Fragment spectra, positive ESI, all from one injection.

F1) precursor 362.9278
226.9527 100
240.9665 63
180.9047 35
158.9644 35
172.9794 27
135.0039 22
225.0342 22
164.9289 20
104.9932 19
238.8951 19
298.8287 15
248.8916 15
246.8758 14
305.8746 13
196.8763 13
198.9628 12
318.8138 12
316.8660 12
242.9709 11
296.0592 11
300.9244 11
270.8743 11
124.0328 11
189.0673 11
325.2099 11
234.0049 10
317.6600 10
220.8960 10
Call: Likely inorganic or metal-containing ion. A better scan would help confirm this. (p = 0.73). It comes off at 0.3 min.

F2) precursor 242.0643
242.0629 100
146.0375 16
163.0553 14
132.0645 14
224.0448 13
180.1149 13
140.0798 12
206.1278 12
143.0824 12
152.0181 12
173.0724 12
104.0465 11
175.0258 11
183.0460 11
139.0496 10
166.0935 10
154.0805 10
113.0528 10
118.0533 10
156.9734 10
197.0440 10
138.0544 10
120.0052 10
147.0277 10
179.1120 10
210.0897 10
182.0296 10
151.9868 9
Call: Best ion formula, uncertain: C8H13NNaO6+. Another ion of the same compound would help confirm this. It comes off at 0.4 min.

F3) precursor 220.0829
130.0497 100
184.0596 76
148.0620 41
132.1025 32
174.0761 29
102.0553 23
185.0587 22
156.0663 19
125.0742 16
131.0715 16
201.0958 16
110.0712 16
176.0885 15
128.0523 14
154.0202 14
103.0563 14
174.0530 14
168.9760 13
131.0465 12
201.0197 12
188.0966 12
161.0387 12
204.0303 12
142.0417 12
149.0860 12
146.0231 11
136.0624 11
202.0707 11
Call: Mass differences fit H2O to 202.0707, 2 H2O to 184.0596, CH2O2 to 174.0761, CH2O2 + H2O to 156.0663. Best ion formula, uncertain: C8H14NO6+. (p = 0.88). It comes off at 0.4 min.
Chance of each structure for C8H13NO6 [M+H]+: 0.07 N-lactoylglutamic acid, CC(O)C(=O)NC(CCC(=O)O)C(=O)O; 0.04 2-(3-hydroxypropanoylamino)pentanedioic acid, O=C(O)CCC(NC(=O)CCO)C(=O)O (in silico); 0.03 2-(ethoxycarbonylamino)pentanedioic acid, CCOC(=O)NC(CCC(=O)O)C(=O)O; 0.86 not listed

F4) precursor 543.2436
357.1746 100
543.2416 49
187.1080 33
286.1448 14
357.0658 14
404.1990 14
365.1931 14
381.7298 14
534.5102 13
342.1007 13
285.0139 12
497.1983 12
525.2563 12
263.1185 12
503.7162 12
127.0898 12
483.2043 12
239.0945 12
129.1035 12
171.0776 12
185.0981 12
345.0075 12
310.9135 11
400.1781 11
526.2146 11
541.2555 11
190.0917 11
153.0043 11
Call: Mass differences fit NH3 to 526.2146, C2H6O to 497.1983. By mass alone: 129.1035 C6H13N2O+. Formula candidates: C19H36FN6O11+, score 0.62. The first would be C19H35FN6O11 as [M+H]+. It comes off at 0.6 min.

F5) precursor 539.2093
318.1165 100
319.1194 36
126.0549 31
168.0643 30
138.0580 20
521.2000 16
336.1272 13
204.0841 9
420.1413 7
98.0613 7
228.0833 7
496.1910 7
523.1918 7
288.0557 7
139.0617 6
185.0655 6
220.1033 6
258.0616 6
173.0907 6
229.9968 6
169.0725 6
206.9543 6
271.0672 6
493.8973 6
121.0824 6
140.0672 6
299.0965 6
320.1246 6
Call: Mass differences fit C8H13NO5 to 336.1272. Formula candidates: C21H35N2O14+, score 0.38. It comes off at 0.7 min.

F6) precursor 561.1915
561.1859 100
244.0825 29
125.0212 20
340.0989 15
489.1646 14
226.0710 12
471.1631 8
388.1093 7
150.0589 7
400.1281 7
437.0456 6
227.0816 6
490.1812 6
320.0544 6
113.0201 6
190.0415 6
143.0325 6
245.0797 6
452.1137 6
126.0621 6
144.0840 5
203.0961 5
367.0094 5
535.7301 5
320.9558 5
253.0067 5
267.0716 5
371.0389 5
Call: Ion C21H34N2NaO14+, likely [M+Na]+ of C21H34N2O14; structure open. A better scan would help confirm this. (p = 0.91). It comes off at 0.7 min.
Chance of each structure for C21H34N2O14 [M+Na]+: 0.12 CC(=O)NC1C(O)OC(CO)C(OC2OC(COC(C)=O)C(O)C(OC(C)C(=O)O)C2NC(C)=O)C1O (in silico); 0.11 (NAG)(DAM)-None, CC(=O)NC1C(OC2C(COC(C)=O)OC(O)C(NC(C)=O)C2OC(C)C(=O)O)OC(CO)C(O)C1O; 0.04 (DAG)(NAM)-None, CC(=O)NC1C(OC2C(CO)OC(O)C(NC(C)=O)C2OC(C)C(=O)O)OC(COC(C)=O)C(O)C1O; 0.73 not listed

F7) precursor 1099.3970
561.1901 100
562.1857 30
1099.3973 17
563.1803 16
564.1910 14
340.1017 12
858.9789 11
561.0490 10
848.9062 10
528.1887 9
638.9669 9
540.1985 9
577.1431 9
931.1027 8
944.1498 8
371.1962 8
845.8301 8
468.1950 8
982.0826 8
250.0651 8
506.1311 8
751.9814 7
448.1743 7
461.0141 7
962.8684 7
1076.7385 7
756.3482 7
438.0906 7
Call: Ion formula C42H68N4NaO28+; adduct and structure open. Another ion of the same compound would help confirm this. Some main peaks are unassigned, so the spectrum may be mixed. It comes off at 0.9 min.

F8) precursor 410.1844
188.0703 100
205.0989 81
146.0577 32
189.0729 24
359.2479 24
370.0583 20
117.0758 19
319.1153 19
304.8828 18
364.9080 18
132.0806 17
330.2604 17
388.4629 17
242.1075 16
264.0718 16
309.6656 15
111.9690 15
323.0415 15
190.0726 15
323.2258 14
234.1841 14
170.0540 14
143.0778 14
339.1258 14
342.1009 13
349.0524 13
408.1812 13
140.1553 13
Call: Unassigned. It comes off at 1.2 min.

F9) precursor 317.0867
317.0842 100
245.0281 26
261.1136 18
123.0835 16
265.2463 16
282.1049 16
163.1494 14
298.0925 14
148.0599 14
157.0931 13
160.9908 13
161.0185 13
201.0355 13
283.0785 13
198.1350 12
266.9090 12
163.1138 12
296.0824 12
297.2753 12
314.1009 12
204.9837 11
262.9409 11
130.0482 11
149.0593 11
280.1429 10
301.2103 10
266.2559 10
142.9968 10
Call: By mass alone: 142.9968 C5H3O5+. It comes off at 2.0 min.

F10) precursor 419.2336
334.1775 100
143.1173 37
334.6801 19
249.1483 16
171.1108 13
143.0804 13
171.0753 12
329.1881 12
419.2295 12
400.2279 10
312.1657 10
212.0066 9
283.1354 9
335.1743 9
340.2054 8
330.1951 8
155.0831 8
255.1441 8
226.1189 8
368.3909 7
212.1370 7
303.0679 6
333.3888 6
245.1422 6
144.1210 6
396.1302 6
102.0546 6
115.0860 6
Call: By mass alone: 115.0860 C5H11N2O+, 102.0546 C4H8NO2+. It comes off at 2.7 min.

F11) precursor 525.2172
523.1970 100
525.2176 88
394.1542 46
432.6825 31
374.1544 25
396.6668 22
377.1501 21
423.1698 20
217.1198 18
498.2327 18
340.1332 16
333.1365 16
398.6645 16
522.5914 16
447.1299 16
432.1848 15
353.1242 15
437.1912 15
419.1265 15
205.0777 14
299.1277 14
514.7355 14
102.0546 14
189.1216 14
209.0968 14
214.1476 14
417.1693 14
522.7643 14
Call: By mass alone: 102.0546 C4H8NO2+. It comes off at 3.0 min.

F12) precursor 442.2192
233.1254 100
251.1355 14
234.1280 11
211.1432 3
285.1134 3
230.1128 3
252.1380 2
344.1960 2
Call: Formula candidates: C24H32N3O3S+, score 0.14. It comes off at 3.4 min.

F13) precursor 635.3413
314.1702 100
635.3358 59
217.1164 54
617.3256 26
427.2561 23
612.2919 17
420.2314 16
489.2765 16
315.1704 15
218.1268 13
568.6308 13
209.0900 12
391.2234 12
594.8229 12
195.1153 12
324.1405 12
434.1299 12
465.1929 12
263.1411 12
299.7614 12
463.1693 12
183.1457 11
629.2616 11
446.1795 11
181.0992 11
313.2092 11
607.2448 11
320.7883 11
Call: Mass differences fit H2O to 617.3256, C6H10O4 to 489.2765. It comes off at 3.7 min.

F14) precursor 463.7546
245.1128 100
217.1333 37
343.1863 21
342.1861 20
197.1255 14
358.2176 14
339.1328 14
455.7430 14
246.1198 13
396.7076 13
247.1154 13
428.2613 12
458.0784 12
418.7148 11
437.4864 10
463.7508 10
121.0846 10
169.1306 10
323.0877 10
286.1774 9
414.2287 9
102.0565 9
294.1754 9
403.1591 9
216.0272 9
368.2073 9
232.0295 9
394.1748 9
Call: By mass alone: 121.0846 C5H13O3+, 102.0565 C4H8NO2+. It comes off at 4.5 min.

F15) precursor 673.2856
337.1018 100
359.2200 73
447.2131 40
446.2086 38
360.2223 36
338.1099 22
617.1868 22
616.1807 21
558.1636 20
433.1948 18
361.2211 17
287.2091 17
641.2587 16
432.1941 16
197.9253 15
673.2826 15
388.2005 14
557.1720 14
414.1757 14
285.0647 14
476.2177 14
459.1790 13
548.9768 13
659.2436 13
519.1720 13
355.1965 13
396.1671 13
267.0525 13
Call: Mass differences fit CH4O to 641.2587. It comes off at 8.4 min.

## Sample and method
Organism: Streptococcus sobrinus
MS platform: maXis
Preparation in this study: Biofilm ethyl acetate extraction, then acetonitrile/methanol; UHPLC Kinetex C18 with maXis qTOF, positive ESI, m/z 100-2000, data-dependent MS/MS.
Material: biofilm extract
Study: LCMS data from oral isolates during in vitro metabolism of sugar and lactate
